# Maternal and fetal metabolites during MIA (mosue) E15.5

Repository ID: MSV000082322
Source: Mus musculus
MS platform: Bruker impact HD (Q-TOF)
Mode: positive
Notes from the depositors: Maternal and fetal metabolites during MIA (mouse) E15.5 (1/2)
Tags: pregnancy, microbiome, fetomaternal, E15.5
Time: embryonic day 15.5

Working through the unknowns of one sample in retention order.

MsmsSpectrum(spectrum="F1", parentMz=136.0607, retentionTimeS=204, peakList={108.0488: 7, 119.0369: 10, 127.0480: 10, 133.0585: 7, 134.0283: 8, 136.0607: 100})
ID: Ion formula probably C5H6N5+.

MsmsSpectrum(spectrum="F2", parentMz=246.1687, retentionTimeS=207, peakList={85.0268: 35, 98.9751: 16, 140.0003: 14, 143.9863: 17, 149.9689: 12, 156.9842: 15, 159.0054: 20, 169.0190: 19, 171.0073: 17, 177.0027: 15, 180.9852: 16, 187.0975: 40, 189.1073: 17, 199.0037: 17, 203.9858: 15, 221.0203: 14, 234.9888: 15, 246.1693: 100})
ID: The ion is C12H24NO4+. This scan alone may not settle the call. Much of the strong signal is not assigned to this ion.

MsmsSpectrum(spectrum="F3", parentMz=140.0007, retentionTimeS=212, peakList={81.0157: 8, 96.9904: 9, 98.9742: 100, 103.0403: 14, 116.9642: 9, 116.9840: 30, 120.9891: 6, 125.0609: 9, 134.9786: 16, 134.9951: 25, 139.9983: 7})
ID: Reads as inorganic or metal-containing ion.

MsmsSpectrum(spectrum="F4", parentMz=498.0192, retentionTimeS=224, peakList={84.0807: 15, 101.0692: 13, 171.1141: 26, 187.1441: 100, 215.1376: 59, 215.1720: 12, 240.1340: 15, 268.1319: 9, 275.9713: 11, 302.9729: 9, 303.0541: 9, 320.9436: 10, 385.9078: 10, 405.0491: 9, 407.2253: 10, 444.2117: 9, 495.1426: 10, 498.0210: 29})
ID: Formula: undetermined. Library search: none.

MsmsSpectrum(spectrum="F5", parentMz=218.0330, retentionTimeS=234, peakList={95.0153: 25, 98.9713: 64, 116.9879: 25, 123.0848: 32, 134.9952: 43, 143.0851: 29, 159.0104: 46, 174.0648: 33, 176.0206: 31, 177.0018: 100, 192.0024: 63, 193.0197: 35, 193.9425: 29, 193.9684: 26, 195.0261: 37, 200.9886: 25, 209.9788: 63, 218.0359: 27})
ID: Losses from the precursor: C2H2O to 176.0206. Formula: undetermined. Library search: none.

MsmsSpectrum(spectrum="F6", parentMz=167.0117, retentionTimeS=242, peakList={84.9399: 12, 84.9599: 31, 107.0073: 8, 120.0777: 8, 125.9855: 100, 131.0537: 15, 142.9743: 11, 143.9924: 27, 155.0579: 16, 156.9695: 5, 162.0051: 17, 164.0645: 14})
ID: Likely calcium adduct ion: CaC5H7N2O2+.

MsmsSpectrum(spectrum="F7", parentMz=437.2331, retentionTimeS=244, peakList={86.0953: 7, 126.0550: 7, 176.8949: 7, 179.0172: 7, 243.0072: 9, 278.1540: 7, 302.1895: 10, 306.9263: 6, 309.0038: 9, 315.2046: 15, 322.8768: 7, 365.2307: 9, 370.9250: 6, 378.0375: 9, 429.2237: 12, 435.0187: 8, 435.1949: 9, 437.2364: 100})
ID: Formula: undetermined. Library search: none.

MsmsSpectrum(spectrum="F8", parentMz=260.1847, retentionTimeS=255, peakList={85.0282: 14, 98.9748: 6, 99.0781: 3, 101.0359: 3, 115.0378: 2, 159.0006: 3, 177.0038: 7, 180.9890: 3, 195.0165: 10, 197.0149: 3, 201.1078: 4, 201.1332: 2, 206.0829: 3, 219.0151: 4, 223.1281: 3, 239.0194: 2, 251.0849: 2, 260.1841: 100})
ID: The ion is C13H26NO4+. This scan alone may not settle the call.

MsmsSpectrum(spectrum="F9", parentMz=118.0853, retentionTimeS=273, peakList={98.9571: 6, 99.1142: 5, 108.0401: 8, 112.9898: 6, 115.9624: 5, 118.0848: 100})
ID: Ion formula probably C5H12NO2+.

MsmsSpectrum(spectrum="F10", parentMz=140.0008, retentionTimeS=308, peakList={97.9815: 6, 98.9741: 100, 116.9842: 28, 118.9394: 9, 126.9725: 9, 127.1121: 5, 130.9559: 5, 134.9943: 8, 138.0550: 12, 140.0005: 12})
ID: Reads as inorganic or metal-containing ion.

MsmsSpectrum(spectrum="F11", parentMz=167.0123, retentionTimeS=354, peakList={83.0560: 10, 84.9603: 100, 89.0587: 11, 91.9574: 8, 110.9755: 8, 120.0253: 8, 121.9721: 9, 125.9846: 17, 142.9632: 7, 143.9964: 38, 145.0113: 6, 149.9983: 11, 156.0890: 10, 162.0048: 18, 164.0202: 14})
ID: Reads as inorganic or metal-containing ion.

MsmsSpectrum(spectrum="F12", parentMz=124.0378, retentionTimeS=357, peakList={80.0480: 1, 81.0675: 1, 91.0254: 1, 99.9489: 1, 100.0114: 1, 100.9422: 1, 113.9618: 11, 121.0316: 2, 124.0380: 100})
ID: Ion formula probably C6H6NO2+. This scan alone may not settle the call.

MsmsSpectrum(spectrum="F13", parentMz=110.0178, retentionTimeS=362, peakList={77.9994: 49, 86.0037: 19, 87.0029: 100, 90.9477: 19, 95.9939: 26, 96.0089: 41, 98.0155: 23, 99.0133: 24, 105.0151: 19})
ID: Likely magnesium adduct ion: MgC2H7O2Na+.

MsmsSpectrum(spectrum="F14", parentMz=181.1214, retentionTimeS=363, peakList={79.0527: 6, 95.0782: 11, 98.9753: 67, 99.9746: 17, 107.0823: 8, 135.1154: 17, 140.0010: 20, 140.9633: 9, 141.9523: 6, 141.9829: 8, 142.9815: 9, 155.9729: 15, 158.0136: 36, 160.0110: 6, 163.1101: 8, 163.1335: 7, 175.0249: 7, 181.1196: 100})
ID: Losses from the precursor: H2O to 163.1101, CH2O2 to 135.1154. Formula: undetermined. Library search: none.

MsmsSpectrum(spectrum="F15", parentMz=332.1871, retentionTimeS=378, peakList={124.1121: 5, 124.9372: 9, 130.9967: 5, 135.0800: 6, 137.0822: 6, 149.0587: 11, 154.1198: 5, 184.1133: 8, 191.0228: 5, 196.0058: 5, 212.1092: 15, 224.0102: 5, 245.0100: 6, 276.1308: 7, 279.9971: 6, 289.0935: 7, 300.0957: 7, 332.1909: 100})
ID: Formula: undetermined. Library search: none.
